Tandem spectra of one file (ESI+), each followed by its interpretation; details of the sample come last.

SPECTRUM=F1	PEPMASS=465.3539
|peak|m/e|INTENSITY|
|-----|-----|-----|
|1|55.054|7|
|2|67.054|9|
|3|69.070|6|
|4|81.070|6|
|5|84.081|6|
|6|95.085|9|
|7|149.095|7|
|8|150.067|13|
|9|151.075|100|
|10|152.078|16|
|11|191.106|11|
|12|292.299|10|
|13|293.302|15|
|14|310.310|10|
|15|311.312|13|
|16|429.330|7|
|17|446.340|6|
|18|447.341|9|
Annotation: Formula candidates: C23H49N2O7+ (75% of fragment height). If right, neutral C23H48N2O7, [M+H]+. Under C23H49N2O7+: main product ions: 447.341 C23H47N2O6+, 429.330 C23H45N2O5+, 310.310 C20H40NO+, 292.299 C20H38N+, 191.106 C12H15O2+, 151.075 C9H11O2+, 149.095 C10H13O+, 95.085 C7H11+, 84.081 C5H10N+, 81.070 C6H9+, 69.070 C5H9+, 67.054 C5H7+, 55.054 C4H7+. Retention time: 7.9 min.

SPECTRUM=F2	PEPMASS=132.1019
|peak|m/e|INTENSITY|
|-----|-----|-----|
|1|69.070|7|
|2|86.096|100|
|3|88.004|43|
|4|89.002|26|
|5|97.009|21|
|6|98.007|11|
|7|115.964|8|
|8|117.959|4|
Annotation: Likely formula C6H13NO2 ([M+H]+, ion C6H14NO2+). Much of the strong signal is not assigned to this ion. Retention time: 8.0 min.

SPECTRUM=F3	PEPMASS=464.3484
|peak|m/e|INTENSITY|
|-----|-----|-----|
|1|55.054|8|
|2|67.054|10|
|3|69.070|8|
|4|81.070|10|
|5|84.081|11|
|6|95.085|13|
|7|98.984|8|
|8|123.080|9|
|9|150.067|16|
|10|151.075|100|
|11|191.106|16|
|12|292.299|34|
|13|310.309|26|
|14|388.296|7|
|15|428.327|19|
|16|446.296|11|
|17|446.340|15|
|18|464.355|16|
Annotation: Formula candidates: C26H46N3O4+ (84% of fragment height). Precursor loses 2 H2O to 428.327. By mass alone: 123.080 C8H11O+, 95.085 C7H11+, 84.081 C5H10N+, 81.070 C6H9+, 69.070 C5H9+, 67.054 C5H7+, 55.054 C4H7+. Retention time: 7.9 min.

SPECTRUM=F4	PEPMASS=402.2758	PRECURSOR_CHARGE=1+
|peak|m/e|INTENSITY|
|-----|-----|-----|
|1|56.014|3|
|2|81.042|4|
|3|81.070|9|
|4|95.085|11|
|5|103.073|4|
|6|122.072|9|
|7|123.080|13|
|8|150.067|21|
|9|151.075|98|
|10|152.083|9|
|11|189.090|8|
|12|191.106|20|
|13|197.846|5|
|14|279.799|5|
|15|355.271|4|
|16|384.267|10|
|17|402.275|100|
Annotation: Formula candidates: C21H41NO4P+ (80% of fragment height); C23H36N3O3+ (71% of fragment height). If right, neutral C21H40NO4P, [M+H]+. Under C21H41NO4P+: main product ions: 384.267 C21H39NO3P+, 123.080 C8H11O+, 95.085 C7H11+, 81.070 C6H9+. Retention time: 8.0 min.

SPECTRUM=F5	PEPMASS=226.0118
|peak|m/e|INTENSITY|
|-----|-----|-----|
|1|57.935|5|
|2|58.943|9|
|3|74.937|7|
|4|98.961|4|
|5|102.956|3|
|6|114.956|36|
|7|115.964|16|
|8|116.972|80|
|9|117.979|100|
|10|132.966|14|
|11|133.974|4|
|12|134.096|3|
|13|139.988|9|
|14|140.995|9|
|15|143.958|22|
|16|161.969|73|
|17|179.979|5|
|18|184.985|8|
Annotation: Likely inorganic or metal-containing ion. (p = 0.80). Retention time: 8.0 min.

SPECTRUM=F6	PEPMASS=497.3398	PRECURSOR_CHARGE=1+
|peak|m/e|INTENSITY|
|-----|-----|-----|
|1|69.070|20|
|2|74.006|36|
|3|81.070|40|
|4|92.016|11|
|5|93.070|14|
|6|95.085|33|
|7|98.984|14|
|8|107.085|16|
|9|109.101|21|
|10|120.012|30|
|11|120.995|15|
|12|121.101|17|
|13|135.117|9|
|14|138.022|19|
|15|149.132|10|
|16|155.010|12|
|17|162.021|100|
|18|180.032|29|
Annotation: Best ion formula, uncertain: C24H51NO7P+. The selected precursor is its M+1 isotope peak. (p = 0.53). Retention time: 7.9 min.

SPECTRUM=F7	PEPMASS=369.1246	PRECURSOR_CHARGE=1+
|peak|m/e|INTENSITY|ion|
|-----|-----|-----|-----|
|1|53.961|4||
|2|78.980|4||
|3|91.054|9|C7H7+|
|4|95.049|6|C6H7O+|
|5|97.101|4||
|6|152.062|12|C12H8+•|
|7|153.069|12|C12H9+|
|8|233.036|23|C12H10O3P+ (loss of C9H12O)|
|9|251.046|11|C12H12O4P+ (loss of C9H10)|
|10|316.750|5||
|11|327.077|100|C18H16O4P+ (loss of C3H6)|
|12|369.124|17|C21H22O4P+ precursor|
Annotation: [M+H]+ of C21H21O4P; a weak lead is diphenyl (4-propan-2-ylphenyl) phosphate, CC(C)c1ccc(OP(=O)(Oc2ccccc2)Oc2ccccc2)cc1 or something close to it. (p = 0.51). Retention time: 8.0 min.
Candidates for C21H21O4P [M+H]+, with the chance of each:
- 0.30 2-Isopropylphenyl diphenyl phosphate, CC(C)c1ccccc1OP(=O)(Oc1ccccc1)Oc1ccccc1
- 0.19 diphenyl (4-propan-2-ylphenyl) phosphate, CC(C)c1ccc(OP(=O)(Oc2ccccc2)Oc2ccccc2)cc1
- 0.03 diphenyl (3-propan-2-ylphenyl) phosphate, CC(C)c1cccc(OP(=O)(Oc2ccccc2)Oc2ccccc2)c1
- 0.48 none of these

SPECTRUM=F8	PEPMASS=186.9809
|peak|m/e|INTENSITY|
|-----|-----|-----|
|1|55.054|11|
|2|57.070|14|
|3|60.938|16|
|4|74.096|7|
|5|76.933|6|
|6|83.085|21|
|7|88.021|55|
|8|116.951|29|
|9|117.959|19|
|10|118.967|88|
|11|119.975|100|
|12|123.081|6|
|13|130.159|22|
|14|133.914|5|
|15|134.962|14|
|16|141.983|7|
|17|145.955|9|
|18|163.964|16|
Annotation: Likely inorganic or metal-containing ion. (p = 0.80). Retention time: 8.0 min.

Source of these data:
Sample origin: Mus musculus
Instrument: Q Exactive
Study: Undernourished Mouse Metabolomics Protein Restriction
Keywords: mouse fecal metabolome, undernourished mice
